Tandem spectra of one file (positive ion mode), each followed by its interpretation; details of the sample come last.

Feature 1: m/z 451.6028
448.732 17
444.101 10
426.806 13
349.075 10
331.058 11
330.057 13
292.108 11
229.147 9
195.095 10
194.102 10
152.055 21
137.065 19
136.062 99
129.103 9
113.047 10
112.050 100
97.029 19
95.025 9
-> Low-mass fragments fit 129.103 C6H13N2O+, 97.029 C5H5O2+. RT = 2.4 min

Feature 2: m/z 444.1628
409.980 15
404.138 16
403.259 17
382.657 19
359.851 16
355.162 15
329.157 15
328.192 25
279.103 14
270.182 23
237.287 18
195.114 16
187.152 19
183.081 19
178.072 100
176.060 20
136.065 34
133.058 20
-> C19H22N7O6+; most likely C19H21N7O6 as [M+H]+. No structure assigned. RT = 3.2 min

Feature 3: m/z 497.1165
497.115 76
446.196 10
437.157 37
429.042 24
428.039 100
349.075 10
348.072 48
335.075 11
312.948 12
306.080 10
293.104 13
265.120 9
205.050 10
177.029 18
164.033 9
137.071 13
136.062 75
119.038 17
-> C18H22N6O9P+; most likely C18H21N6O9P as [M+H]+. No structure assigned. RT = 2.7 min

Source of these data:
Species: Mus musculus
Instrument: Bruker impact HD (Q-TOF)
Time: embryonic day 17.5
Material: fetal liver
Dataset: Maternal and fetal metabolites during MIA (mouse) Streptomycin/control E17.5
